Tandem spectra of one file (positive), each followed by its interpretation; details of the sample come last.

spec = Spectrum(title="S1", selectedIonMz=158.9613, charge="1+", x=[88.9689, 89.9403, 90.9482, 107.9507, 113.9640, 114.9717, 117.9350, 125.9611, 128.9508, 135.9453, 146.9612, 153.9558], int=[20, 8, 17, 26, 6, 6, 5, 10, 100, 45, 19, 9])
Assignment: Likely inorganic or metal-containing ion. Retention 0.1 min.

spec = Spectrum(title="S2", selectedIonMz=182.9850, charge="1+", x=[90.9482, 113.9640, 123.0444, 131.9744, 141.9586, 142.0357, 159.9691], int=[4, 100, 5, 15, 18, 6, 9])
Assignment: Likely inorganic or metal-containing ion. Retention 0.5 min.

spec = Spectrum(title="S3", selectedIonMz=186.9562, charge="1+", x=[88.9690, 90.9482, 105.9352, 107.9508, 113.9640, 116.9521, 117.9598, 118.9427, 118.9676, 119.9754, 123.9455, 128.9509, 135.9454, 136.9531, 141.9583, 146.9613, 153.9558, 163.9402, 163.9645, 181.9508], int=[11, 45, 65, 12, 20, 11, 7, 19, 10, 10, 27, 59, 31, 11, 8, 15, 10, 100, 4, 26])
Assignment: Likely inorganic or metal-containing ion. Retention 0.3 min.

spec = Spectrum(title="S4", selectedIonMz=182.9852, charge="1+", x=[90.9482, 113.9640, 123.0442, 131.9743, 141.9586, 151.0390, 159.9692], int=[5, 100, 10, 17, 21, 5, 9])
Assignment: Likely inorganic or metal-containing ion. Retention 0.3 min.

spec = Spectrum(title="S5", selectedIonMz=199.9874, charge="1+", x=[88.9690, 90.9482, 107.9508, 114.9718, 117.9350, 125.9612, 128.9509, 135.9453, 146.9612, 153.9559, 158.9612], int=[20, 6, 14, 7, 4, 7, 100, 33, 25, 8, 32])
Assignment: Likely inorganic or metal-containing ion. Retention 0.4 min.

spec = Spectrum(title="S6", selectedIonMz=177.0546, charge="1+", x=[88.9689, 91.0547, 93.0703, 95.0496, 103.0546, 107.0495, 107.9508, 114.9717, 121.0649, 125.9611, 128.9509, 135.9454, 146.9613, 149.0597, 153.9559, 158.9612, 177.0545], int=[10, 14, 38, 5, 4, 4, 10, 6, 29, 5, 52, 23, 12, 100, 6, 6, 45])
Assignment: Tentative composition C10H9O3+. Retention 0.1 min.
Peaks: 91.0547: C7H7+ loss of C3H2O3 | 93.0703: C7H9+ loss of C3O3 | 95.0496: C6H7O+ loss of C4H2O2 | 103.0546: C8H7+ loss of C2H2O3 | 107.0495: C7H7O+ loss of C3H2O2 | 121.0649: C8H9O+ loss of C2O2 | 149.0597: C9H9O2+ loss of CO | 177.0545: C10H9O3+ (precursor)

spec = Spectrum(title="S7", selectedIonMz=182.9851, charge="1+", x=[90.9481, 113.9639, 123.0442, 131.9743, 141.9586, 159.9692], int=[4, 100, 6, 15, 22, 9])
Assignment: Likely inorganic or metal-containing ion. Retention 0.4 min.

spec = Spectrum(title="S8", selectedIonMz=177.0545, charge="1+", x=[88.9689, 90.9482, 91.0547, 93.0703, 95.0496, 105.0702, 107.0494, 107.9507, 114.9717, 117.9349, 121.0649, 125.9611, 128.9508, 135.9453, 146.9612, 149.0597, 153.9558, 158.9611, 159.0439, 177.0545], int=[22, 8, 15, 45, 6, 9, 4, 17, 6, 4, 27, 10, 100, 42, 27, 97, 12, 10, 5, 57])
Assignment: Tentative composition C10H9O3+. Some main peaks are unassigned, so the spectrum may be mixed. Retention 0.5 min.

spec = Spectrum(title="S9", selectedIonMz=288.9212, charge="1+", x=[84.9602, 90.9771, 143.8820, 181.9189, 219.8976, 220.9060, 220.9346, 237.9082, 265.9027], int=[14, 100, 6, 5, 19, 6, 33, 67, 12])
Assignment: Likely inorganic or metal-containing ion. Retention 0.3 min.

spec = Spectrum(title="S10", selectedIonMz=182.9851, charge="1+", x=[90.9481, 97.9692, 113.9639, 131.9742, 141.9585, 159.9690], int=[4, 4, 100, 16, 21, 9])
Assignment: Likely inorganic or metal-containing ion. Retention 0.1 min.

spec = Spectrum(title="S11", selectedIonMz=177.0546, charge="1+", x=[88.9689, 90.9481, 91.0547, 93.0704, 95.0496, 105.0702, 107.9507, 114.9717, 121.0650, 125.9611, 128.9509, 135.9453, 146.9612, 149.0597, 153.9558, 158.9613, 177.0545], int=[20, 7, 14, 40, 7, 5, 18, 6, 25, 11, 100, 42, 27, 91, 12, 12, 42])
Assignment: Tentative composition C10H9O3+. Some main peaks are unassigned, so the spectrum may be mixed. Retention 0.3 min.

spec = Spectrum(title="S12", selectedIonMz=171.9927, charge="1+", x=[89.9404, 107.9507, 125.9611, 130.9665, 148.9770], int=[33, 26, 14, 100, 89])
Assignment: Likely inorganic or metal-containing ion. Retention 0.4 min.

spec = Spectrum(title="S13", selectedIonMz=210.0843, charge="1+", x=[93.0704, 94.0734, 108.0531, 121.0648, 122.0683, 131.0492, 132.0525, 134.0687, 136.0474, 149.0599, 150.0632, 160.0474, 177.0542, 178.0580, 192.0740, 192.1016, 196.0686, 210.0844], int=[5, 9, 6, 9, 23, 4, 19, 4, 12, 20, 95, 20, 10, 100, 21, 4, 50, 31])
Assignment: Composition C11H13O4+; not identified further. The selected precursor is its M+1 isotope peak. Retention 0.5 min.

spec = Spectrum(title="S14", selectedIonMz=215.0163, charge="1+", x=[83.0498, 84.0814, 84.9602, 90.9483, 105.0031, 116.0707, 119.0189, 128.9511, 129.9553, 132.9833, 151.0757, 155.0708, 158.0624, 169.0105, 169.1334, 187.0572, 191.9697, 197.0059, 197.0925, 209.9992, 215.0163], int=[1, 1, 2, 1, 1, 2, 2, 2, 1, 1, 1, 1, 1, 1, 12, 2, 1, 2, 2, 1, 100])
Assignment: Composition C6H8NaO7+; not identified further. This scan alone may not settle the call. Retention 0.7 min.

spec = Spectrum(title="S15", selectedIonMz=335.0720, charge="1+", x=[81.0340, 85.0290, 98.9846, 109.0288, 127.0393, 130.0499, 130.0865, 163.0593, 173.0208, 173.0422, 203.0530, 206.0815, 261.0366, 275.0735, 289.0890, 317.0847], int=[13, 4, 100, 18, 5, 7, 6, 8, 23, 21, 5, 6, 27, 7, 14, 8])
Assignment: Low-mass fragments fit 130.0865 C6H12NO2+, 130.0499 C5H8NO3+, 109.0288 C6H5O2+, 81.0340 C5H5O+. No formula scored well. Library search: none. Retention 0.7 min.

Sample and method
Sample origin: Stachytarpheta cayennensis
Acquired on: Q Exactive
Extract: methanol-water (4:1)
Material: plant
Latitude and longitude as deposited: 21.63 N, 158.05 W
Method: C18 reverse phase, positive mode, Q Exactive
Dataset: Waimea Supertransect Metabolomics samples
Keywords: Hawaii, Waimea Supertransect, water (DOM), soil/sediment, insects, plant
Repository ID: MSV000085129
